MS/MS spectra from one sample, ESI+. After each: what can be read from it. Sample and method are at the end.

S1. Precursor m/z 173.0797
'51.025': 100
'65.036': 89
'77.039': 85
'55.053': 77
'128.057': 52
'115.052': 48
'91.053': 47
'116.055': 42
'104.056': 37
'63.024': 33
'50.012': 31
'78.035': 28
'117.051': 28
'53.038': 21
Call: Best ion formula, uncertain: C8H13O4+. This scan alone may not settle the call. Much of the strong signal is not assigned to this ion. tR 84 s.

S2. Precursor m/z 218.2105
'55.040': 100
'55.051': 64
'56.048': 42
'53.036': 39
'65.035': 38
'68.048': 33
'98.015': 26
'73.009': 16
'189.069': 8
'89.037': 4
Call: Best ion formula, uncertain: C12H28NO2+. This scan alone may not settle the call. Much of the strong signal is not assigned to this ion. tR 84 s.

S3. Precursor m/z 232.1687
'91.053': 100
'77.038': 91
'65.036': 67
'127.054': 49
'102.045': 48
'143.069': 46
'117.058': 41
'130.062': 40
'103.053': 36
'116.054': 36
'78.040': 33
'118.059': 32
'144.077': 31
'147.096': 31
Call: Low-mass fragments fit 77.038 C6H5+. tR 85 s.

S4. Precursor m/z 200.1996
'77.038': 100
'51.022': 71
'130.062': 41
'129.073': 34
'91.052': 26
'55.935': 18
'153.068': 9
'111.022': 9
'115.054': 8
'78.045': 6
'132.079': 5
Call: Best ion formula, uncertain: C12H26NO+. This scan alone may not settle the call. tR 86 s.

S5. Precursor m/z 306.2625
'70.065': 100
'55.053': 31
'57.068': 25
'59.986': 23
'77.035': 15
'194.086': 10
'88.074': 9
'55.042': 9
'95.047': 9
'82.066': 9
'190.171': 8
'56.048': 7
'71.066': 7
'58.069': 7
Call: Ion C16H36NO4+, likely [M+H]+ of C16H35NO4; structure open. tR 88 s.
Peak assignments: 55.053 C4H7+; 56.048 C3H6N+; 70.065 C4H8N+; 82.066 C5H8N+; 88.074 C4H10NO+
Structure candidates for C16H35NO4 [M+H]+, most likely first: 2-[2-[2-(2-hydroxyethoxy)ethyl-octylamino]ethoxy]ethanol, CCCCCCCCN(CCOCCO)CCOCCO: 29%; none of these: 71%

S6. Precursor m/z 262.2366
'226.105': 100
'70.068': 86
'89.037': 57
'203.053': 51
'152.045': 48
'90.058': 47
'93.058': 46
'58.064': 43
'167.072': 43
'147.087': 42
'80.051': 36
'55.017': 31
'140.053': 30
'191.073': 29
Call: Composition C14H32NO3+; not identified further. This scan alone may not settle the call. Much of the strong signal is not assigned to this ion. tR 90 s.

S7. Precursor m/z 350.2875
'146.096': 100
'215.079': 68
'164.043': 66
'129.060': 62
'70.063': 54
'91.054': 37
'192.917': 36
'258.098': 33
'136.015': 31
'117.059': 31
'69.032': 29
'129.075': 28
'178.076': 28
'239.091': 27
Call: Low-mass fragments fit 146.096 C10H12N+, 70.063 C4H8N+. Possible markers: 70.063 (proline immonium). tR 92 s.

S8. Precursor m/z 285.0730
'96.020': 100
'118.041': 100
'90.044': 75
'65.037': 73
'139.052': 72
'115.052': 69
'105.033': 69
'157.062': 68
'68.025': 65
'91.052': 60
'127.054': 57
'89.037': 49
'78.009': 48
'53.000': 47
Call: Ion C16H13O5+, likely [M+H]+ of C16H12O5; structure open. tR 94 s.

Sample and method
Source: Antarctic bacteria
Instrument: Agilent QTOF
Preparation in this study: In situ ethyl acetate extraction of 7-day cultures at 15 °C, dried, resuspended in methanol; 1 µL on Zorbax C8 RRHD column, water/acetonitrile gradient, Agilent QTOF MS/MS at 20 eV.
This injection: treatment: sodium nitroprusside (SNP); medium: ISP4
Title: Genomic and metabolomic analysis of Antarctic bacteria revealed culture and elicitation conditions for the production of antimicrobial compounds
